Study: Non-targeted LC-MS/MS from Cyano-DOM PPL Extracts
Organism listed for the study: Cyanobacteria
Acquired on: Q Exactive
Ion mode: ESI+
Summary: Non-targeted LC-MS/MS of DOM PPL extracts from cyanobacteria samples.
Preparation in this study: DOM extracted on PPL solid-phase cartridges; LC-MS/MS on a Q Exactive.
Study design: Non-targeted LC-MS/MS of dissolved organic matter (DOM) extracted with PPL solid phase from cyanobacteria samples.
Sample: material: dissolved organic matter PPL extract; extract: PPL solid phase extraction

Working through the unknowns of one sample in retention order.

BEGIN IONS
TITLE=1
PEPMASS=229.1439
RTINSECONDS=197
95.0494 50 C6H7O+
99.0443 80 C5H7O2+
109.0650 48 C7H9O+
123.0805 44 C8H11O+
135.0804 35 C9H11O+ (loss of C3H10O3)
151.0754 67 C9H11O2+ (loss of C3H10O2)
165.0909 38 C10H13O2+ (loss of C2H8O2)
169.1222 32 C10H17O2+ (loss of C2H4O2)
193.0857 100
211.0966 38
END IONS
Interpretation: Likely formula C12H20O4 ([M+H]+, ion C12H21O4+).

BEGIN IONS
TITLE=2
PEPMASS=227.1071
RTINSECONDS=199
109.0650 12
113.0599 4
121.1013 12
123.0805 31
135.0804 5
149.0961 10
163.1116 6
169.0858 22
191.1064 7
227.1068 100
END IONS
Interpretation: Best ion formula, uncertain: C15H15O2+.

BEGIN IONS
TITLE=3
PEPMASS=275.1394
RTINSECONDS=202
95.0858 45 C7H11+
97.0651 26 C6H9O+
101.0601 77 C5H9O2+
102.0634 48
111.0442 25 C6H7O2+
117.0547 25 C5H9O3+
229.1339 32 C14H17N2O+ (loss of CH2O2)
240.0949 100
257.1284 32 C15H17N2O2+ (loss of H2O)
275.1389 83 C15H19N2O3+ precursor
END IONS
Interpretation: Likely formula C15H18N2O3 ([M+H]+, ion C15H19N2O3+).

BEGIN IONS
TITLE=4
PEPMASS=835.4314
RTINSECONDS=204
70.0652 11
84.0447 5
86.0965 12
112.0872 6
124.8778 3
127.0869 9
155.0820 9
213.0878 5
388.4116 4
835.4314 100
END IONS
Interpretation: Low-mass fragments fit 155.0820 C7H11N2O2+, 127.0869 C6H11N2O+, 112.0872 C5H10N3+, 86.0965 C5H12N+, 84.0447 C4H6NO+, 70.0652 C4H8N+. Commonly read as 86.0965 (leucine or isoleucine immonium), 84.0447 (glutamate or glutamine fragment), 70.0652 (proline immonium), though other structures fit. No formula scored well. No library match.

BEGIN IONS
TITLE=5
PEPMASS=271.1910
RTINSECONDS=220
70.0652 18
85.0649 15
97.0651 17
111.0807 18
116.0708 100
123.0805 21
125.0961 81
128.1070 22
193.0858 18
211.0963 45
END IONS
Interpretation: Low-mass fragments fit 125.0961 C8H13O+, 123.0805 C8H11O+, 111.0807 C7H11O+, 97.0651 C6H9O+, 85.0649 C5H9O+, 70.0652 C4H8N+. Commonly read as 70.0652 (proline immonium), though other structures fit. No formula scored well. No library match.

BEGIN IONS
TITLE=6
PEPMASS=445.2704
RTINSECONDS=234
86.0965 62 C5H12N+
87.0442 39 C4H7O2+
89.0599 45
103.0390 12 C4H7O3+
132.1019 59 C6H14NO2+
133.0857 24
198.1123 22 C10H16NO3+
244.1178 26 C11H18NO5+
250.1439 100 C14H20NO3+
268.1544 63 C14H22NO4+
END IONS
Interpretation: Best ion formula, uncertain: C25H37N2O5+.

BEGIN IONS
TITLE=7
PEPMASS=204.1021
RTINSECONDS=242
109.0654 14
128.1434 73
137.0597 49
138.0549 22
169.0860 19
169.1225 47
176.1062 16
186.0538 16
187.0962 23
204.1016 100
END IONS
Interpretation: Best ion formula, uncertain: C12H14NO2+.

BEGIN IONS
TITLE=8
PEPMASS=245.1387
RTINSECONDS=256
121.1013 74 C9H13+
122.1046 41
124.0838 29
139.1116 39 C9H15O+
150.0995 32
163.1117 26 C11H15O+ (loss of CH6O4)
167.1067 25 C10H15O2+ (loss of C2H6O3)
168.1100 72
227.1270 25 C12H19O4+ (loss of H2O)
245.1378 100 C12H21O5+ precursor
END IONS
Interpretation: Likely formula C12H20O5 ([M+H]+, ion C12H21O5+).
